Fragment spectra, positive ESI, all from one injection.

{"Id": "S1", "Ce": 27.5, "SelectedIonMz": 281.1064, "mz": [54.035,55.042,81.045,82.053,122.071,123.079,160.043,165.077,281.106], "intensity": [1,2,11,7,19,100,1,6,83], "assignment": ["","","C4H5N2+","","C6H8N3+","C6H9N3+•","","C7H9N4O+","C12H17N4O2S+ (precursor)"]}
Assignment: [M+H]+ of C12H16N4O2S; best candidate, uncertain: Cc1ncc(Cn2c(C)c(CCO)sc2=O)c(N)n1.
Chance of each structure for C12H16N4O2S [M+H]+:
- Cc1ncc(Cn2c(C)c(CCO)sc2=O)c(N)n1, p=66%
- something else, p=34%

{"Id": "S2", "Ce": 27.5, "SelectedIonMz": 279.2678, "mz": [55.055,57.071,69.071,71.086,81.070,83.086,93.070,95.086,107.086,109.101,123.117,149.023,153.018,279.267], "intensity": [19,39,78,21,40,32,18,42,19,29,25,100,59,69], "assignment": ["C4H7+","C4H9+","C5H9+","C5H11+","C6H9+","C6H11+","C7H9+","C7H11+","C8H11+","C8H13+","C9H15+","","","C19H35O+ (precursor)"]}
Assignment: Ion formula C19H35O+; adduct and structure open.

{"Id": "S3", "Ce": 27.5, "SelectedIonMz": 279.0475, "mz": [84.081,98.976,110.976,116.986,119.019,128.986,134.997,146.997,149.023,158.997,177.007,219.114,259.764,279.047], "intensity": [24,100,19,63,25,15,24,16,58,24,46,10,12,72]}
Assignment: Reads as calcium adduct ion (CaC5H16N2O7Na+).

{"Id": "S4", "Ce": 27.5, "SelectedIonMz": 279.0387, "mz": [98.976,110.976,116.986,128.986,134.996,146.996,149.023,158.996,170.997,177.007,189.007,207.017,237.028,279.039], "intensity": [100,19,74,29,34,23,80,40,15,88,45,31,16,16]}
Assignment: Reads as calcium adduct ion (CaC8H15O8+).

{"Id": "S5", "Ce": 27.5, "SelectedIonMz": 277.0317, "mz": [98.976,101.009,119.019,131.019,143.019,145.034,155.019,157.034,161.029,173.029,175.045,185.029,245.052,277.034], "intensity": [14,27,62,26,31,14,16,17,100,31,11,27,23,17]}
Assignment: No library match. Formula: undetermined.

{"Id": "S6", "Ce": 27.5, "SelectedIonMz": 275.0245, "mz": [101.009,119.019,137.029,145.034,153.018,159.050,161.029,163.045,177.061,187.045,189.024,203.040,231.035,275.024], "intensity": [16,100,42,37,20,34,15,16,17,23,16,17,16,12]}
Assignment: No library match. Formula: undetermined. Mass differences fit CO2 to 231.035, C3H2O3 to 189.024.

{"Id": "S7", "Ce": 27.5, "SelectedIonMz": 272.1124, "mz": [56.966,84.960,85.029,92.050,98.976,110.060,110.071,116.986,134.996,143.001,153.018,161.012,223.012,272.114], "intensity": [32,13,20,24,14,100,38,14,13,17,73,39,14,20], "assignment": ["","","C4H5O2+","C6H6N+","","C6H8NO+","","","","","C7H5O4+","","","C12H18NO6+ (precursor)"]}
Assignment: Likely formula C12H17NO6 ([M+H]+, ion C12H18NO6+).
Chance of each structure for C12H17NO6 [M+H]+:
- P-aminophenyl-alpha-galactopyranoside, Nc1ccc(OC2OC(CO)C(O)C(O)C2O)cc1, p=38%
- Deidaclin, N#CC1(OC2OC(CO)C(O)C(O)C2O)C=CCC1, p=8%
- 2-(2-aminophenoxy)-6-(hydroxymethyl)oxane-3,4,5-triol, Nc1ccccc1OC1OC(CO)C(O)C(O)C1O, p=5%
- something else, p=49%

{"Id": "S8", "Ce": 27.5, "SelectedIonMz": 271.2263, "mz": [55.055,67.055,69.071,81.070,83.086,93.070,95.086,97.102,109.101,121.101,133.101,135.117,217.195,235.205], "intensity": [70,54,100,77,68,37,79,70,40,38,30,30,52,47], "assignment": ["C4H7+","C5H7+","C5H9+","C6H9+","C6H11+","C7H9+","C7H11+","C7H13+","C8H13+","C9H13+","C10H13+","C10H15+","C16H25+","C16H27O+"]}
Assignment: Ion formula C16H31O3+; adduct and structure open.

{"Id": "S9", "Ce": 27.5, "SelectedIonMz": 271.1899, "mz": [55.055,67.055,69.071,81.070,91.055,95.086,161.132,196.052,211.075,228.075,239.070,240.078,256.071,271.190], "intensity": [34,48,33,86,27,88,28,31,100,42,54,45,44,68], "assignment": ["C4H7+","C5H7+","C5H9+","C6H9+","C7H7+","C7H11+","C12H17+","","","","","","","C15H27O4+ (precursor)"]}
Assignment: Likely formula C15H26O4 ([M+H]+, ion C15H27O4+).

{"Id": "S10", "Ce": 27.5, "SelectedIonMz": 271.1171, "mz": [73.065,81.070,91.055,109.065,133.028,137.060,139.039,153.018,153.054,165.055,167.033,182.057,195.065,197.081], "intensity": [5,5,11,8,23,13,4,13,25,28,5,100,8,48], "assignment": ["C4H9O+","C6H9+","C7H7+","C7H9O+","C8H5O2+","C8H9O2+","C7H7O3+","C7H5O4+","C8H9O3+","C9H9O3+","C8H7O4+","C9H10O4+•","C10H11O4+","C10H13O4+"]}
Assignment: Likely formula C13H18O6 ([M+H]+, ion C13H19O6+).

{"Id": "S11", "Ce": 27.5, "SelectedIonMz": 268.1037, "mz": [136.062,137.066,268.104], "intensity": [100,1,7], "assignment": ["C5H6N5+","","C10H14N5O4+ (precursor)"]}
Assignment: [M+H]+ of C10H13N5O4; a weak lead is Adenosine, Nc1ncnc2c1ncn2C1OC(CO)C(O)C1O or something close to it.
Chance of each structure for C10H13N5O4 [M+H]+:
- Adenosine, Nc1ncnc2c1ncn2C1OC(CO)C(O)C1O, p=43%
- something else, p=57%

{"Id": "S12", "Ce": 27.5, "SelectedIonMz": 267.1587, "mz": [57.034,67.055,79.055,81.034,81.070,83.086,91.055,95.050,105.070,119.086,189.163,193.122,249.185,267.159], "intensity": [22,10,13,100,15,15,14,19,15,16,11,21,10,63], "assignment": ["C3H5O+","C5H7+","C6H7+","C5H5O+","C6H9+","C6H11+","C7H7+","C6H7O+","C8H9+","C9H11+","C14H21+","C12H17O2+","","C15H23O4+ (precursor)"]}
Assignment: Likely formula C15H22O4 ([M+H]+, ion C15H23O4+).
Chance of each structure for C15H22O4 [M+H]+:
- O=C(CCCCCCCc1ccco1)OCC1CO1 (in silico), p=14%
- something else, p=86%

{"Id": "S13", "Ce": 27.5, "SelectedIonMz": 263.2212, "mz": [57.071,69.071,71.086,81.070,89.060,95.086,107.071,107.086,109.101,121.101,130.086,133.086,151.096,207.065], "intensity": [47,8,61,4,100,5,6,5,4,4,6,19,30,6], "assignment": ["C4H9+ from *CCCC","C5H9+","C5H11+ from *CCCCC","C6H9+","","C7H11+","C4H11O3+ from *OCCOCCO","C8H11+","","C9H13+","","","C6H15O4+ from *OCCOCCOCCO",""]}
Assignment: [M+H]+ of C14H30O4, probably 2-[2-(2-octoxyethoxy)ethoxy]ethanol, CCCCCCCCOCCOCCOCCO. Likely class: Organooxygen compounds.
Chance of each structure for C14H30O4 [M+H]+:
- 2-[2-(2-octoxyethoxy)ethoxy]ethanol, CCCCCCCCOCCOCCOCCO, p=70%
- 2-[2-[2-(2-ethylhexoxy)ethoxy]ethoxy]ethanol, CCCCC(CC)COCCOCCOCCO, p=4%
- something else, p=26%

{"Id": "S14", "Ce": 27.5, "SelectedIonMz": 263.2364, "mz": [55.055,67.055,69.071,79.055,81.070,91.055,93.070,95.086,107.086,109.101,121.101,123.117,245.226,263.237], "intensity": [16,84,16,22,94,18,21,90,16,46,18,20,40,100], "assignment": ["C4H7+","C5H7+","C5H9+","C6H7+","C6H9+","C7H7+","C7H9+","C7H11+","C8H11+","C8H13+","C9H13+","C9H15+","C18H29+","C18H31O+ (precursor)"]}
Assignment: Ion formula C18H31O+; adduct and structure open. Likely class: Fatty Acyls.

{"Id": "S15", "Ce": 27.5, "SelectedIonMz": 263.1485, "mz": [55.055,69.034,71.050,81.070,85.029,93.070,107.086,121.101,127.039,145.049,163.112,181.122,209.117,227.127], "intensity": [26,32,60,32,100,45,39,38,23,23,39,47,29,38], "assignment": ["C4H7+","C4H5O+","C4H7O+","C6H9+","C4H5O2+","C7H9+","C8H11+","C9H13+","C6H7O3+","C6H9O4+","C11H15O+","C11H17O2+","C12H17O3+","C12H19O4+"]}
Assignment: Likely formula C12H22O6 ([M+H]+, ion C12H23O6+).

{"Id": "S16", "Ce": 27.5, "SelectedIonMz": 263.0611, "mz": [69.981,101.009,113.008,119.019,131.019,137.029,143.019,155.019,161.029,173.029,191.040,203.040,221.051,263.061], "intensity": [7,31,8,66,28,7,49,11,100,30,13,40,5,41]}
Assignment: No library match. Formula: undetermined. Mass differences fit C2H4O2 to 203.040, C5H8O4 to 131.019, C6H10O5 to 101.009.

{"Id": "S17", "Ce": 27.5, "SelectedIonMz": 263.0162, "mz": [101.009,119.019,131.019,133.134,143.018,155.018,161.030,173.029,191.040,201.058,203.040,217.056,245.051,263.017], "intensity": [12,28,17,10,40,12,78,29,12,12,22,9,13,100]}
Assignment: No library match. Formula: undetermined.

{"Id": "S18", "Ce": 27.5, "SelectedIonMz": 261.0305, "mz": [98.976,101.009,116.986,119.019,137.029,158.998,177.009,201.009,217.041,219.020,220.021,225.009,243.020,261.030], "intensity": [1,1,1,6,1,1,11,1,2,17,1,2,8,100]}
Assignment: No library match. Tentative formulas, best first: C7H14KN2O4S+ 0.16. Mass differences fit H2O to 243.020, C2H2O to 219.020, CO2 to 217.041.

{"Id": "S19", "Ce": 27.5, "SelectedIonMz": 257.1380, "mz": [57.034,75.045,79.055,103.055,105.070,107.049,122.036,133.065,137.060,163.075,165.091,175.075,181.086,183.101], "intensity": [6,3,4,3,31,3,3,55,100,4,28,4,2,8], "assignment": ["C3H5O+","","C6H7+","","C8H9+","","","C9H9O+","C8H9O2+","C10H11O2+","C10H13O2+","","","C10H15O3+"]}
Assignment: [M+H]+ of C13H20O5; best candidate, uncertain: 2-[4-(3-Hydroxypropyl)-2-methoxyphenoxy]-1,3-propanediol, COc1cc(CCCO)ccc1OC(CO)CO. Likely class: Phenol ethers.
Chance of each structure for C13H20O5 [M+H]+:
- 2-[4-(3-Hydroxypropyl)-2-methoxyphenoxy]-1,3-propanediol, COc1cc(CCCO)ccc1OC(CO)CO, p=64%
- something else, p=36%

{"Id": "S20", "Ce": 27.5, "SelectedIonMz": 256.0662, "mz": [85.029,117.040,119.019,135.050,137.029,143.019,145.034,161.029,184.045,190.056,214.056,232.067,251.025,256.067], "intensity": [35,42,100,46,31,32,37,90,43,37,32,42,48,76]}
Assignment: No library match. Formula: undetermined. Mass differences fit C2H2O to 214.056. Small ions: 85.029 C4H5O2+.

{"Id": "S21", "Ce": 27.5, "SelectedIonMz": 255.1587, "mz": [55.055,57.034,67.055,69.071,79.055,81.070,83.050,91.055,93.070,97.065,107.086,135.117,181.122,255.159], "intensity": [20,38,59,16,50,26,16,22,58,18,41,100,20,69], "assignment": ["C4H7+","C3H5O+","C5H7+","C5H9+","C6H7+","C6H9+","C5H7O+","C7H7+","C7H9+","C6H9O+","C8H11+","C10H15+","C11H17O2+","C14H23O4+ (precursor)"]}
Assignment: Likely formula C14H22O4 ([M+H]+, ion C14H23O4+).

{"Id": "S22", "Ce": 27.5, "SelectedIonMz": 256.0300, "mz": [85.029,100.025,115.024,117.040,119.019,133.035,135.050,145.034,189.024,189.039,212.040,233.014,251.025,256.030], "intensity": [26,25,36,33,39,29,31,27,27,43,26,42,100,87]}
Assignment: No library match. Formula: undetermined. Mass differences fit CO2 to 212.040.

{"Id": "S23", "Ce": 27.5, "SelectedIonMz": 255.1223, "mz": [57.034,91.055,93.070,95.050,98.984,103.055,121.065,137.059,149.060,151.039,153.018,166.062,179.070,181.086], "intensity": [5,13,11,4,10,8,15,9,24,17,6,100,8,62], "assignment": ["C3H5O+","C7H7+","C7H9+","C6H7O+","","C8H7+","C8H9O+","C8H9O2+","C9H9O2+","C8H7O3+","C7H5O4+","C9H10O3+•","C10H11O3+","C10H13O3+"]}
Assignment: Likely formula C13H18O5 ([M+H]+, ion C13H19O5+).

{"Id": "S24", "Ce": 27.5, "SelectedIonMz": 253.1795, "mz": [67.055,81.070,93.070,95.050,98.985,107.086,109.101,121.065,147.117,205.013,217.122,220.036,223.023,238.046], "intensity": [41,55,52,41,75,47,70,40,55,100,43,61,71,39], "assignment": ["C5H7+","C6H9+","C7H9+","C6H7O+","","C8H11+","C8H13+","C8H9O+","C11H15+","","","","",""]}
Assignment: Ion formula C15H25O3+; adduct and structure open.

{"Id": "S25", "Ce": 27.5, "SelectedIonMz": 253.1430, "mz": [79.055,81.070,93.070,105.070,107.086,109.065,119.086,121.065,147.117,199.111,217.122,235.133,235.169,253.143], "intensity": [26,54,53,32,34,36,27,83,35,29,90,62,100,35], "assignment": ["C6H7+","C6H9+","C7H9+","C8H9+","C8H11+","C7H9O+","C9H11+","C8H9O+","C11H15+","C14H15O+","C14H17O2+","C14H19O3+","","C14H21O4+ (precursor)"]}
Assignment: Ion formula C14H21O4+; adduct and structure open.

{"Id": "S26", "Ce": 27.5, "SelectedIonMz": 248.1640, "mz": [55.055,91.055,105.070,107.086,109.065,119.086,121.101,123.080,145.101,147.117,163.112,189.127,207.138,248.165], "intensity": [6,10,41,6,9,41,8,7,5,64,5,4,26,100], "assignment": ["C4H7+","C7H7+","C8H9+","C8H11+","C7H9O+","C9H11+","C9H13+","C8H11O+","C11H13+","C11H15+","C11H15O+","C13H17O+","C13H19O2+","C15H22NO2+ (precursor)"]}
Assignment: Ion formula probably C15H22NO2+.

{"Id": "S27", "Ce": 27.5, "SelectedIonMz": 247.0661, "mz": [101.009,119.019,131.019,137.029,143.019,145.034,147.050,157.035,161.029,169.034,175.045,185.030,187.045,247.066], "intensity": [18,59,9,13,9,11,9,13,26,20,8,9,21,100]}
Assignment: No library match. Formula: undetermined. Mass differences fit C2H4O2 to 187.045, C6H10O4 to 101.009.

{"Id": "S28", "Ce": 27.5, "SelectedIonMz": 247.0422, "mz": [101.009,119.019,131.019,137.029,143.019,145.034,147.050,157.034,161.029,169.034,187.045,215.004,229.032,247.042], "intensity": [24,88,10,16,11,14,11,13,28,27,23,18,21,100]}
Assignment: Likely formula C7H12O8 ([M+Na]+, ion C7H12NaO8+).

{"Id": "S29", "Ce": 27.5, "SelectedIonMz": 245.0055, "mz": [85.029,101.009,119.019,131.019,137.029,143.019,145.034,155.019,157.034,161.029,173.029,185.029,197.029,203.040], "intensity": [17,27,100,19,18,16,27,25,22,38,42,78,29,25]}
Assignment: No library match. Formula: undetermined. Small ions: 85.029 C4H5O2+.

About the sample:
Source given for the study: Quercus aliena var. acutiserrata
Instrument: Q Exactive
Dataset: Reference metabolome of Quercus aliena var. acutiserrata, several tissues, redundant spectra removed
